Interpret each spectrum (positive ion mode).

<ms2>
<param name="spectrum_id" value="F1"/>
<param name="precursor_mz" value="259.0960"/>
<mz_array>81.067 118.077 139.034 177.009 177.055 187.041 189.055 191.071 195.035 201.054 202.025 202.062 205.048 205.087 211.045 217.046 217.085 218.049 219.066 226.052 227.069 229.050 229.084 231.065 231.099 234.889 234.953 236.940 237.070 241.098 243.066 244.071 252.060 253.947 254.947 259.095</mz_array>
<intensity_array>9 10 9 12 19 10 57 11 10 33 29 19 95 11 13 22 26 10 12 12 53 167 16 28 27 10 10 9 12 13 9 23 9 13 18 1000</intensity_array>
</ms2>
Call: Composition C15H15O4+; not identified further. RT = 3.2 min

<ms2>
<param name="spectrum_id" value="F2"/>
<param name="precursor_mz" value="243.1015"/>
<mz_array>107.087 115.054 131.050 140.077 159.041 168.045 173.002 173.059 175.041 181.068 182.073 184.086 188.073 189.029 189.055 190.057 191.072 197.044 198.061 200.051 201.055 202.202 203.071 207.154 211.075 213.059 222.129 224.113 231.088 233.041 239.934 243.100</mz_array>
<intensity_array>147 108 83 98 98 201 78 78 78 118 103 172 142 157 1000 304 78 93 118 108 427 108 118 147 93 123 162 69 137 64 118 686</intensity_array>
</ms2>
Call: Composition C15H15O3+; not identified further. RT = 3.2 min

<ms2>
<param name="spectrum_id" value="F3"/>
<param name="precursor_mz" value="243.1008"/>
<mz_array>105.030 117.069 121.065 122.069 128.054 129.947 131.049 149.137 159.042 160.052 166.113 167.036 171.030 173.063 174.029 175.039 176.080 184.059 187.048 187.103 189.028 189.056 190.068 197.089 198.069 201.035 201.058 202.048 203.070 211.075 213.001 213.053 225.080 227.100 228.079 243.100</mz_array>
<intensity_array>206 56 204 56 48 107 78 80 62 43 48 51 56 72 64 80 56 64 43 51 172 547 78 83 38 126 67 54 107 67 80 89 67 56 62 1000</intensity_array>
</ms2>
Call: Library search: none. No confident formula. Precursor loses CH4O to 211.075, C5H8 to 175.039. Small ions: 121.065 C8H9O+, 117.069 C9H9+. RT = 3.3 min

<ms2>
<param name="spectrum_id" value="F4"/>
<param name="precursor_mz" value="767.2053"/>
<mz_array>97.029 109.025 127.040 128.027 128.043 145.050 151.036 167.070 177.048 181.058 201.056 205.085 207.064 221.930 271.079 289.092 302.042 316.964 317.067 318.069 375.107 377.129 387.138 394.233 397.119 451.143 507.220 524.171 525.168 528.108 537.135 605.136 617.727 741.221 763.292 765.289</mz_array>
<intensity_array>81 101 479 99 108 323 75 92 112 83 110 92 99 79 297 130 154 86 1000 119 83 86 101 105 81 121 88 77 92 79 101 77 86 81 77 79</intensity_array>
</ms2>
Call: Composition C34H39O20+; not identified further. A better scan would help confirm this. RT = 3.3 min

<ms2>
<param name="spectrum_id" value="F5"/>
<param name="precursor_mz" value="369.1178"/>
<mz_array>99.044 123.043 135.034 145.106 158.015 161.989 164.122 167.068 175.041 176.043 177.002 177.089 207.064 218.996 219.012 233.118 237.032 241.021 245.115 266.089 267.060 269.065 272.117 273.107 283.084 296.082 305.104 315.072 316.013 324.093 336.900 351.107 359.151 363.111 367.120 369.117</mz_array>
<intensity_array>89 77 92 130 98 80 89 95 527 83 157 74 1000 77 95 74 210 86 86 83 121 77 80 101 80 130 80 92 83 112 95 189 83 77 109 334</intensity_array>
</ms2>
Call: Ion C17H21O9+, likely [M+H]+ of C17H20O9; structure open. RT = 3.4 min

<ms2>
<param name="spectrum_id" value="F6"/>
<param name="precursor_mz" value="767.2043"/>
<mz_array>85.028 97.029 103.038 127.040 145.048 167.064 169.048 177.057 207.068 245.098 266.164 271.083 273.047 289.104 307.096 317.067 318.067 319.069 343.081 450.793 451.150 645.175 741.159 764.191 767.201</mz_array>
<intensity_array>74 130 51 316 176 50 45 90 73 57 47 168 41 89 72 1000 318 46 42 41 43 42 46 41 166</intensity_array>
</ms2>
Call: Composition C34H39O20+; not identified further. A better scan would help confirm this. RT = 3.5 min

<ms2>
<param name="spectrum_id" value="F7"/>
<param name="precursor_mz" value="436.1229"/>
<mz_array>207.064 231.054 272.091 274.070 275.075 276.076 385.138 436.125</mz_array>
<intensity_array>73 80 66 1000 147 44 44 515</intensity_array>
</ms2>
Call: Ion C20H22NO10+, likely [M+H]+ of C20H21NO10; structure open. Confidence 0.85. RT = 3.5 min.
Assigned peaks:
- 436.125 = C20H22NO10+ precursor
- 274.070 = C14H12NO5+
- 272.091 = C15H14NO4+
- 207.064 = C11H11O4+

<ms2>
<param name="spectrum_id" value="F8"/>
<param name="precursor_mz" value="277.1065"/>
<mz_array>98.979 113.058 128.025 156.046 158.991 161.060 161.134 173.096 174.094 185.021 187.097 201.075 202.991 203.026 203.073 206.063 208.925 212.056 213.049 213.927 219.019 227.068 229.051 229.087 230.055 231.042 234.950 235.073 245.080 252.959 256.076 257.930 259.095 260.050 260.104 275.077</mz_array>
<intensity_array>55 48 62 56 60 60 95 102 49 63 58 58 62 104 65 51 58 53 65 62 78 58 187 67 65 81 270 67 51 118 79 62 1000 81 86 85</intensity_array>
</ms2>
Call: Tentative composition C15H17O5+. RT = 3.5 min

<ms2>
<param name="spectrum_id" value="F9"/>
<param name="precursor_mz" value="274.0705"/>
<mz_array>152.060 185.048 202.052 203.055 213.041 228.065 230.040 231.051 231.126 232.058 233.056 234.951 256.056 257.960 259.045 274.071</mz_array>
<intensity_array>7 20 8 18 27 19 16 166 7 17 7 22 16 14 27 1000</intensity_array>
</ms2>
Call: Composition C14H12NO5+; not identified further. A better scan would help confirm this. Confidence 0.95. RT = 3.5 min.
Assigned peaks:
- 274.071 = C14H12NO5+ precursor
- 231.051 = C12H9NO4+•
- 228.065 = C13H10NO3+
- 213.041 = C12H7NO3+•

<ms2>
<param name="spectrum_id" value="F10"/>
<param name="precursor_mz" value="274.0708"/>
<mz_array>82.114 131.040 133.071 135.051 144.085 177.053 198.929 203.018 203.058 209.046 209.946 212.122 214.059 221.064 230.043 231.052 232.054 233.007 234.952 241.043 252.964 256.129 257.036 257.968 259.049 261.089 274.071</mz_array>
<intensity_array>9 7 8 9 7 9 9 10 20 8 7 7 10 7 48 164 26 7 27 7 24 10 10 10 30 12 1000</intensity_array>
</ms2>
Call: Ion C14H12NO5+, likely [M+H]+ of C14H11NO5; structure open. Confidence 0.72. RT = 3.6 min.
Assigned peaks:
- 274.071 = C14H12NO5+ precursor
- 231.052 = C12H9NO4+•
- 203.058 = C11H9NO3+•
Ranked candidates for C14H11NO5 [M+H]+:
- COc1ccc2c3oc(=O)cc(O)c3c(=O)n(C)c2c1 (0.08)
- 6-hydroxy-2,7-dimethoxy-9H-carbazole-1,4-dione, COC1=CC(=O)c2c([nH]c3cc(OC)c(O)cc23)C1=O (0.08)
- Isoflindersiamine, COc1c2c(cc3c(=O)c4ccoc4n(C)c13)OCO2 (0.04)
- other (0.80)

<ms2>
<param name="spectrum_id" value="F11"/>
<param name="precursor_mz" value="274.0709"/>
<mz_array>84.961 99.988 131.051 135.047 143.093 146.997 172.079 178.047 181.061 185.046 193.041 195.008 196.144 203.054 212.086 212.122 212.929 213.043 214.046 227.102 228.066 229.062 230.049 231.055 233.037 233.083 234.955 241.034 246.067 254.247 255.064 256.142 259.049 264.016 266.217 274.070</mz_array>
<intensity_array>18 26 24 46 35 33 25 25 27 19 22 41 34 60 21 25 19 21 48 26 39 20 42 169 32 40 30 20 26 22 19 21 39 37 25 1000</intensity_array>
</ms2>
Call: Tentative composition C14H12NO5+. RT = 3.6 min

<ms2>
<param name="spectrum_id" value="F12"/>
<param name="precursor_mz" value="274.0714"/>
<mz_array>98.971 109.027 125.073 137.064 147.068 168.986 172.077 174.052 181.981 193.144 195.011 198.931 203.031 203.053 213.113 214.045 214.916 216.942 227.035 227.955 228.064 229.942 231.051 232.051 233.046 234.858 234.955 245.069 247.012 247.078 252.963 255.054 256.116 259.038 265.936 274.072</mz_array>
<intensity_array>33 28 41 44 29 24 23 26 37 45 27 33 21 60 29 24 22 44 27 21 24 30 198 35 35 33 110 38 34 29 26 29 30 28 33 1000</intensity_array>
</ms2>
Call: Tentative composition C14H12NO5+. A better scan would help confirm this. RT = 3.6 min

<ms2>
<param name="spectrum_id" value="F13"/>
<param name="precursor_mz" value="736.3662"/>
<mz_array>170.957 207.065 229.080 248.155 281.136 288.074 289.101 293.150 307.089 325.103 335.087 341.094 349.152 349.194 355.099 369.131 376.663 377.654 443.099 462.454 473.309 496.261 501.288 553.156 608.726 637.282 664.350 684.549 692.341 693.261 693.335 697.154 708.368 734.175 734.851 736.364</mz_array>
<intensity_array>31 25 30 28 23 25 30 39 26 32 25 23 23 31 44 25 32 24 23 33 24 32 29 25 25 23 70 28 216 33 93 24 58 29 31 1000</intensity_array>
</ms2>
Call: Tentative composition C35H51N7NaO9+. A better scan would help confirm this. Confidence 0.54. RT = 3.6 min.
Assigned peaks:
- 736.364 = C35H51N7NaO9+ precursor
- 708.368 = C34H51N7NaO8+
- 693.335 = C34H48N5NaO9+•
- 349.152 = C19H22N2NaO3+
- 307.089 = C12H16N2NaO6+
- 288.074 = C15H11N3NaO2+
- 248.155 = C19H20+•

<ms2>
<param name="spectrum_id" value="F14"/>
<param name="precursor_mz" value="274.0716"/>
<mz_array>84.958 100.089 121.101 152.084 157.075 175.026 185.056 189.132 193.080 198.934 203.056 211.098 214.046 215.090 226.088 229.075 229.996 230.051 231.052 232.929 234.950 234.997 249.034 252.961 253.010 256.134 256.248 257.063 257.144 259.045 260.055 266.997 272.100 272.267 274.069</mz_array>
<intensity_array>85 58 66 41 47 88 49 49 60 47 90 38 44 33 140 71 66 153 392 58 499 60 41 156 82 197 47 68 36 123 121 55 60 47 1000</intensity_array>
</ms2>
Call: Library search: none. No confident formula. Small ions: 157.075 C10H9N2+. RT = 3.6 min

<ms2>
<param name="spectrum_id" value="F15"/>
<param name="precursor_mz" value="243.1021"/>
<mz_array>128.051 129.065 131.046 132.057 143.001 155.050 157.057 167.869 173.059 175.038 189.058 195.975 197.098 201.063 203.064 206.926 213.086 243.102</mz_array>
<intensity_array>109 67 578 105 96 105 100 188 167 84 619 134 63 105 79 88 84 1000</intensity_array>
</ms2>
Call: Composition C15H15O3+; not identified further. A better scan would help confirm this. Some main peaks are unassigned, so the spectrum may be mixed. RT = 3.7 min

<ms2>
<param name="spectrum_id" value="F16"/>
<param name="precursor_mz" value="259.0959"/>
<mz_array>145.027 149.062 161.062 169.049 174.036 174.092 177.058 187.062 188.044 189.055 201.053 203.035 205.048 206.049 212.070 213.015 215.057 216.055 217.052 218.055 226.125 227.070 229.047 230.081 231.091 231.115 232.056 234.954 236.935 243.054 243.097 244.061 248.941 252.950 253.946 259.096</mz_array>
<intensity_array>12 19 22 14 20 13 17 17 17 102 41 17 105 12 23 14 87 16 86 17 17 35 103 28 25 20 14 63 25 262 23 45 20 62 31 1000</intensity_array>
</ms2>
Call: Tentative composition C15H15O4+. RT = 3.7 min

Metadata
Organism or sample type: Citrus sinensis
Mass spectrometer: maXis 4G
Preparation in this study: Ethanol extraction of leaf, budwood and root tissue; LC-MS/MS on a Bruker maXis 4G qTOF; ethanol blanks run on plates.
Sample: genotype: rootstock Sour Orange; health: Non-Survivor; extract: ethanol; material: Budwood; disease rating: 1; setting: orchard grove; strain: Parson Brown scion
Dataset: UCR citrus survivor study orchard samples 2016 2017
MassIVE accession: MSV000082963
